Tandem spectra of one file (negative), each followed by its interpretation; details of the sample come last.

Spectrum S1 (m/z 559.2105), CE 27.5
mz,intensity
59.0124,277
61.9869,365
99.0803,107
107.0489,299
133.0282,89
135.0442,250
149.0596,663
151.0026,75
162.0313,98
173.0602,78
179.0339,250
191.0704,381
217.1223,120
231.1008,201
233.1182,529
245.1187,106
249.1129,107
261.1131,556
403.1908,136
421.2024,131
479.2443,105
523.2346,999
Neutral losses: HCl to 523.2346. Tentative composition C30H36ClO8-.

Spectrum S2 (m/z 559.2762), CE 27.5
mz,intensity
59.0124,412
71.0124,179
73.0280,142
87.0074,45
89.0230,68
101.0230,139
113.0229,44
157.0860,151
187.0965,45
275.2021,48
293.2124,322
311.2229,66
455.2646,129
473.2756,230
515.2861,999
Neutral losses: CO2 to 515.2861, C3H2O3 to 473.2756.

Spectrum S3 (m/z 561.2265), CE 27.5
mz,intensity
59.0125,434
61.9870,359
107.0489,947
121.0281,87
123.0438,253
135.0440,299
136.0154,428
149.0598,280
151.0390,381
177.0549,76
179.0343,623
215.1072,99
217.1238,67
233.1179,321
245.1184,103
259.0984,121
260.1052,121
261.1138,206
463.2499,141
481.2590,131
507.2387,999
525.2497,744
Neutral losses: HCl to 525.2497. Tentative composition C30H38ClO8-.

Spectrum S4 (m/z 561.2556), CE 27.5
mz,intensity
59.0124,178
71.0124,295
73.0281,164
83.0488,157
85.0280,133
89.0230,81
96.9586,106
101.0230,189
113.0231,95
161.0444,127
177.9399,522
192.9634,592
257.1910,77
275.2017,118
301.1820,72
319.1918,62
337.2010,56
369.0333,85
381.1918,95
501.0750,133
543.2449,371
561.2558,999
Neutral losses: H2O to 543.2449, C6H12O6 to 381.1918. Tentative composition C26H41O13-.

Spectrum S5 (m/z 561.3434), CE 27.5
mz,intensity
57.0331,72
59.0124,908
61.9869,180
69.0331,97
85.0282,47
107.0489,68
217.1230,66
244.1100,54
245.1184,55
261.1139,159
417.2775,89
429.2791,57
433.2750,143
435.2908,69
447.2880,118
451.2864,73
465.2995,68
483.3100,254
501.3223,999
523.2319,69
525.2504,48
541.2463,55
Neutral losses: C2H4O2 to 501.3223. Ion formula C32H49O8-; adduct and structure open.

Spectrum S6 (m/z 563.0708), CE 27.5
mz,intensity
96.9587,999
Likely inorganic or metal-containing ion.

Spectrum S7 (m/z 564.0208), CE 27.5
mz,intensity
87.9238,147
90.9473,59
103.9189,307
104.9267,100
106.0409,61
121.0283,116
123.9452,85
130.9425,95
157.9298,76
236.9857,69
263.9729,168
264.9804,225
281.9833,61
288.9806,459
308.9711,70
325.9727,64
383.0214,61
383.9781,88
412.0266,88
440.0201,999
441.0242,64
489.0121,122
Likely inorganic or metal-containing ion.

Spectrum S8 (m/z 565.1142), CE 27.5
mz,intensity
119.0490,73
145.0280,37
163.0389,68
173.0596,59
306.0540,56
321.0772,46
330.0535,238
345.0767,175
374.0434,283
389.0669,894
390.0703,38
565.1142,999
Tentatively 4',4'''-Di-O-methylcupressuflavone, COc1ccc(-c2cc(=O)c3c(O)cc(O)c(-c4c(O)cc(O)c5c(=O)cc(-c6ccc(OC)cc6)oc45)c3o2)cc1 or a related isomer (C32H22O10, [M-H]-).
Ranked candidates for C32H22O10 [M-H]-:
  0.06 4',4'''-Di-O-methylcupressuflavone, COc1ccc(-c2cc(=O)c3c(O)cc(O)c(-c4c(O)cc(O)c5c(=O)cc(-c6ccc(OC)cc6)oc45)c3o2)cc1
  0.05 putraflavone, COc1ccc(-c2cc(=O)c3c(O)cc(O)c(-c4cc(-c5cc(=O)c6c(O)cc(OC)cc6o5)ccc4O)c3o2)cc1
  0.04 COc1ccc(-c2cc(=O)c3c(O)c(-c4c(O)cc(O)c5c(=O)cc(-c6ccc(OC)cc6)oc45)c(O)cc3o2)cc1
  0.85 other

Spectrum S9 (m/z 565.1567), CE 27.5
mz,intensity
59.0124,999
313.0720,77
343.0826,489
Tentative composition C26H29O14-.

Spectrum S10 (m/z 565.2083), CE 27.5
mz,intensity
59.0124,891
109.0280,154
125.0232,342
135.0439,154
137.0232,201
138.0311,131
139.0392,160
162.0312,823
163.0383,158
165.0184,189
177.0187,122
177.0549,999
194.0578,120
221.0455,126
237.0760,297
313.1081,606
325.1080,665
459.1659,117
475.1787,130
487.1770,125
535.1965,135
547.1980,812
Neutral losses: H2O to 547.1980. Fragments with one fitting formula: 138.0311 C5H4N3O2-. Tentative formulas, best first: C25H26FN10O5- (100% of fragment height); C32H29N4O6- (93% of fragment height). If right, neutral C25H27FN10O5, [M-H]-.

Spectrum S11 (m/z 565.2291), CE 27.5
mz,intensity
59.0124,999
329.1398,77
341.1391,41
Ion formula C28H37O12-; adduct and structure open.

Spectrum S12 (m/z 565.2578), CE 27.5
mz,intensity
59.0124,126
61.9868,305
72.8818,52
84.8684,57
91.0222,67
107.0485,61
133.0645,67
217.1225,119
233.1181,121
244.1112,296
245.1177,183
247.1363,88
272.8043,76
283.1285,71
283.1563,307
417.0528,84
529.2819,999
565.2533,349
Neutral losses: HCl to 529.2819. Tentative composition C30H42ClO8-.

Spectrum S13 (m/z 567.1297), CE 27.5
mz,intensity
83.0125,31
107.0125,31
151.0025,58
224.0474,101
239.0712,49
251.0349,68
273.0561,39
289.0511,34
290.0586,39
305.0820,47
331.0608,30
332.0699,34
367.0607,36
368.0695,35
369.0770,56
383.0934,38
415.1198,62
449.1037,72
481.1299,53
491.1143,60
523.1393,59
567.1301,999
Neutral losses: CO2 to 523.1393, C3H2O3 to 481.1299. C32H23O10-; most likely C32H24O10 as [M-H]-. No structure assigned.
Ranked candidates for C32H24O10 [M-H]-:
  0.20 2,3-Dihydroisoginkgetin, COc1ccc(-c2cc(=O)c3c(O)cc(O)c(-c4cc(C5CC(=O)c6c(O)cc(O)cc6O5)ccc4OC)c3o2)cc1
  0.80 other

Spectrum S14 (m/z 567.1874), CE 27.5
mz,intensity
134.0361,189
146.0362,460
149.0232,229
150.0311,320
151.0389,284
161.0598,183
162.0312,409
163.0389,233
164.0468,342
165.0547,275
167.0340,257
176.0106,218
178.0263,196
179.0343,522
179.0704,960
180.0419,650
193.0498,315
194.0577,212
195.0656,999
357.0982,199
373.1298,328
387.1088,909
Fragments with one fitting formula: 150.0311 C6H4N3O2-.

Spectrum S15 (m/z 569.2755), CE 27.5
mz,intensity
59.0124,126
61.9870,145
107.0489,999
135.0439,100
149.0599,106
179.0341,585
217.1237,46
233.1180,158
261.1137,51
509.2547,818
Neutral losses: C2H4O2 to 509.2547. Tentative composition C32H41O9-.

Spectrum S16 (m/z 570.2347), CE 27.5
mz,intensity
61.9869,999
Tentative composition C30H36NO10-.

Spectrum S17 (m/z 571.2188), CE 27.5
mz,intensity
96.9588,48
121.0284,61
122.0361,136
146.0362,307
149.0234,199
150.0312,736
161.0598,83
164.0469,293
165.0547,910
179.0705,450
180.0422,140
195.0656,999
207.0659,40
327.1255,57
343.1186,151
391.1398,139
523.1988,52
Fragments with one fitting formula: 150.0312 C6H4N3O2-, 122.0361 C5H4N3O-. Tentative formulas, best first: C31H31N4O7- (97% of fragment height).

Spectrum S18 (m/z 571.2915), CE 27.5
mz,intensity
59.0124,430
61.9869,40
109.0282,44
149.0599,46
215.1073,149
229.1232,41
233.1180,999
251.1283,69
Tentative composition C32H43O9-.

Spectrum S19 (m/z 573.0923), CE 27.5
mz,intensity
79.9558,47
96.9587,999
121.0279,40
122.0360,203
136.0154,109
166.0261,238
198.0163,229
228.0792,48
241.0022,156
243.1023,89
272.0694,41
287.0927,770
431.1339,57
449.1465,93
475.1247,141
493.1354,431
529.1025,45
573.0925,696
Neutral losses: SO3 to 493.1354. Tentative composition C23H25O15S-.

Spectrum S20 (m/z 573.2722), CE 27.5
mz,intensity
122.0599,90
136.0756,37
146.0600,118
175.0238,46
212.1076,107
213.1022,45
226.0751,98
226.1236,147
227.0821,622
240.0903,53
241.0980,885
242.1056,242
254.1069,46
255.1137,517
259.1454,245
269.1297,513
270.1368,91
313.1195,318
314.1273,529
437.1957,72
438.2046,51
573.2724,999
Tentative formulas, best first: C32H37N4O6- (98% of fragment height).

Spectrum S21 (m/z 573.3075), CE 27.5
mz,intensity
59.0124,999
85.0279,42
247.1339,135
Tentative composition C32H45O9-.

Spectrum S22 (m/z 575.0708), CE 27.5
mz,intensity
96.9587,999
Likely inorganic or metal-containing ion.

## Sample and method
Study organism: Ginkgo biloba
Instrument: Q Exactive
Dataset: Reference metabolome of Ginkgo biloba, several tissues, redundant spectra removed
